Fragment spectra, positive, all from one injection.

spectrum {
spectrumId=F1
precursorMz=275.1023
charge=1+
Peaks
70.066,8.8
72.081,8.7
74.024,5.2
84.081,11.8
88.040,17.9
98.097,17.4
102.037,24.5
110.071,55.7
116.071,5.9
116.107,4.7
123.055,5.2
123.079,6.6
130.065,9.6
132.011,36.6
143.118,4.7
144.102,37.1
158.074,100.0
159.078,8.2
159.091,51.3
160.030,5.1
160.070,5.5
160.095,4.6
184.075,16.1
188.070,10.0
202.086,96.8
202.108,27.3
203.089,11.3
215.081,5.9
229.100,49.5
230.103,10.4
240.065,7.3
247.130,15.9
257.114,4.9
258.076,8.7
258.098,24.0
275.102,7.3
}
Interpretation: Best ion formula, uncertain: C14H15N2O4+. This spectrum alone may not be enough to confirm it. Eluted at 5.2 min. CE 30.

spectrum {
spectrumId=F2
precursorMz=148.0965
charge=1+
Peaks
56.050,20.4 [C3H6N+ (C3H8O3 lost)]
58.066,37.1 [C3H8N+ (C3H6O3 lost)]
59.050,1.8
59.069,1.3
72.081,4.3 [C4H10N+ (C2H4O3 lost)]
74.024,23.6 [C2H4NO2+ (C4H10O lost)]
74.061,20.5 [C3H8NO+ (C3H6O2 lost)]
79.055,30.6
84.045,8.3 [C4H6NO+ (C2H8O2 lost)]
84.081,2.1
85.029,1.5
85.065,1.4
91.055,2.8
93.070,7.0
100.022,4.7
101.017,7.2
102.029,1.7
102.055,59.7 [C4H8NO2+ (C2H6O lost)]
102.092,77.5 [C5H12NO+ (CH2O2 lost)]
103.054,100.0
103.095,4.4
104.053,4.6
104.058,2.3
105.001,1.2
105.070,2.4
107.049,79.6
108.053,2.4
120.081,2.0
121.065,7.1
130.086,3.2
131.049,19.5
133.032,2.7
146.027,1.8
146.060,1.2
146.117,2.5
148.096,26.9 [C6H14NO3+ (precursor)]
}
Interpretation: Ion formula C6H14NO3+; adduct and structure open. Likely class: Carboxylic acids and derivatives. Estimated probability 0.95. Eluted at 5.2 min. CE 30.

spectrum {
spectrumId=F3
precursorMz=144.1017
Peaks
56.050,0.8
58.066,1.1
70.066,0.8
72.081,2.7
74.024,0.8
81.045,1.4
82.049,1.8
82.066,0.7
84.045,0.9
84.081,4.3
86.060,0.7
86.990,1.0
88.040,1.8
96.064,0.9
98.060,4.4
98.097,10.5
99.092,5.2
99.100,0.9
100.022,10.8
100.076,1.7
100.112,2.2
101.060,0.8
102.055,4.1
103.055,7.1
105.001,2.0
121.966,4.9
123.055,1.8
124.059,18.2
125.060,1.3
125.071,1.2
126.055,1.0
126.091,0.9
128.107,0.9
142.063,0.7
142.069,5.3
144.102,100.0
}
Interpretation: Ion formula C7H14NO2+; adduct and structure open. Eluted at 5.3 min. CE 30.

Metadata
Organism or sample type: Mus musculus gut microbiota
MS platform: Thermo Q Exactive Orbitrap
Treatment: 13C-cellulose
Time: 24 h
Method: HILIC positive mode
Material: culture medium of fecal microbiota
Dose: 4 g/L
Run details: matrix: Media
Dataset: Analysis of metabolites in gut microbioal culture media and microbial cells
